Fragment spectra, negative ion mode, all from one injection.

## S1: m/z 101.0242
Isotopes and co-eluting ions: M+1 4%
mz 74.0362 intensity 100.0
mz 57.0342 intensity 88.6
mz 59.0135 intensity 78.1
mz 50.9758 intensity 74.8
Best ion formula, uncertain: C4H5O3-. Elutes at 1126 s. Energy setting: 35.

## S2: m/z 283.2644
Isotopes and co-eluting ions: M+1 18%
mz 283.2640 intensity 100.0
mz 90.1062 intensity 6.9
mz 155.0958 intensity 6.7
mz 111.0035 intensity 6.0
Best ion formula, uncertain: C18H35O2-. Elutes at 1126 s. Energy setting: 35.

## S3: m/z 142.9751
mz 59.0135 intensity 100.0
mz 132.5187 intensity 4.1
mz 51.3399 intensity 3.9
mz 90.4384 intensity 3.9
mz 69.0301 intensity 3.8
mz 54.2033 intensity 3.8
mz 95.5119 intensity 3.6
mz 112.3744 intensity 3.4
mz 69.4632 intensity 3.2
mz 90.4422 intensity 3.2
Best ion formula, uncertain: C2H4ClO5-. Another ion of the same compound would help confirm this. (p = 0.77) The spectrum may be mixed. Elutes at 1127 s. Energy setting: 35.

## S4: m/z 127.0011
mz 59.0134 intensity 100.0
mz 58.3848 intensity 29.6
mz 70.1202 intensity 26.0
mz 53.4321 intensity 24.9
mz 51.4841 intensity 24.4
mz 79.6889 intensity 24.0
Best ion formula, uncertain: C3H4NaO4-. Another ion of the same compound would help confirm this. Much of the strong signal is not assigned to this ion. Elutes at 1123 s. Energy setting: 35.

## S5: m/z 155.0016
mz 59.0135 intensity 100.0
Best ion formula, uncertain: C3H7O5S-. This spectrum alone may not be enough to confirm it. (p = 0.80). Elutes at 1124 s. Energy setting: 35.
Chance of each structure for C3H8O5S [M-H]-: LLQ, O=S(=O)(O)CC(O)CO, p=45%; 2,2-dihydroxypropane-1-sulfonic acid, CC(O)(O)CS(=O)(=O)O, p=3%; something else, p=52%

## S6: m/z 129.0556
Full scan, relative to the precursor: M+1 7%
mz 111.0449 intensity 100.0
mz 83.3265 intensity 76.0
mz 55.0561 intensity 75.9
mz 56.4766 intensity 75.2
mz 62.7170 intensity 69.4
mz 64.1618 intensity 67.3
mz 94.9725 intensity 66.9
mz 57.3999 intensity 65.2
Ion formula C6H9O3-; adduct and structure open. Much of the strong signal is not assigned to this ion. Elutes at 1127 s. Energy setting: 35.

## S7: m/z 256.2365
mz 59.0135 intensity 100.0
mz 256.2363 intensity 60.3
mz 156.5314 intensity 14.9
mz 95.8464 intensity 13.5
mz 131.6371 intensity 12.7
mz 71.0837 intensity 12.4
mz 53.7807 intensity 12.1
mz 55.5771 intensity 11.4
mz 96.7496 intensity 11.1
Likely formula C16H32O2 ([M-H]-, ion C16H31O2-). The selected precursor is its M+1 isotope peak. (p = 0.87). Elutes at 1123 s. Energy setting: 35.

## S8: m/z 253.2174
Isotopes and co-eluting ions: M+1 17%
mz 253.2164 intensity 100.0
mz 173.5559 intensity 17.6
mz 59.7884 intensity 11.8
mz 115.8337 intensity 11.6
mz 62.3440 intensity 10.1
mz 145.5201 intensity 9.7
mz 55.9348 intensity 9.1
Best ion formula, uncertain: C16H29O2-. This scan alone may not settle the call. Elutes at 1125 s. Energy setting: 35.

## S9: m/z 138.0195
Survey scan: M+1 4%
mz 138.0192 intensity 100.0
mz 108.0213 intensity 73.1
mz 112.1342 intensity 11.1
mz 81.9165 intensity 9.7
Likely formula C6H5NO3 ([M-H]-, ion C6H4NO3-). Elutes at 1124 s. Energy setting: 35.

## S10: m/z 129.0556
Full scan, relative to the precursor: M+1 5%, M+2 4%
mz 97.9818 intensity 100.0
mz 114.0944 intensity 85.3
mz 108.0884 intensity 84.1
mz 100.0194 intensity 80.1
Ion formula C6H9O3-; adduct and structure open. This scan alone may not settle the call. Much of the strong signal is not assigned to this ion. Elutes at 1122 s. Energy setting: 35.

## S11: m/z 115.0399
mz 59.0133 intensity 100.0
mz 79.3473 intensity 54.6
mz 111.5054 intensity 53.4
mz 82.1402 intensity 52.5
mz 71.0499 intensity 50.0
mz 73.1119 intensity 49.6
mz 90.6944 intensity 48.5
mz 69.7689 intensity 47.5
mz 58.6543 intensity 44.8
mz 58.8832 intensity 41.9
Likely formula C5H8O3 ([M-H]-, ion C5H7O3-). Much of the strong signal is not assigned to this ion. The spectrum may be mixed. Elutes at 1126 s. Energy setting: 35.

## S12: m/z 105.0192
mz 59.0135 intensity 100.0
Ion formula C3H5O4-; adduct and structure open. This scan alone may not settle the call. (p = 0.91). Elutes at 1123 s. Energy setting: 35.

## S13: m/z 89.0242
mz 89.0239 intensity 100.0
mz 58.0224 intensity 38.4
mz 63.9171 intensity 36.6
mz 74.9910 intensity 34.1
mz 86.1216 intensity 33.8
Ion formula C3H5O3-; adduct and structure open. May be an in-source fragment. Much of the strong signal is not assigned to this ion. Elutes at 1127 s. Energy setting: 35.

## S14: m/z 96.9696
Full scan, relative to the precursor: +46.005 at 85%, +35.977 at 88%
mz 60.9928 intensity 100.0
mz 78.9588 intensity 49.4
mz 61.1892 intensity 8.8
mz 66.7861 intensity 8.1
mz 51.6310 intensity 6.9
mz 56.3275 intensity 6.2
Best ion formula, uncertain: CH2ClO3-. This scan alone may not settle the call. (p = 0.83). Elutes at 1124 s. Energy setting: 35.

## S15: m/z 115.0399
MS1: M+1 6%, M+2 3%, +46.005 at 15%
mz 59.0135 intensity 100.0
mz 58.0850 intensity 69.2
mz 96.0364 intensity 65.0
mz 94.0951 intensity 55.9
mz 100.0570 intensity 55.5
Best ion formula, uncertain: C5H7O3-. Much of the strong signal is not assigned to this ion. Elutes at 1121 s. Energy setting: 35.

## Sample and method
Organism or sample type: Vibrio cholerae
MS platform: Thermo Fusion Orbitrap
Sample: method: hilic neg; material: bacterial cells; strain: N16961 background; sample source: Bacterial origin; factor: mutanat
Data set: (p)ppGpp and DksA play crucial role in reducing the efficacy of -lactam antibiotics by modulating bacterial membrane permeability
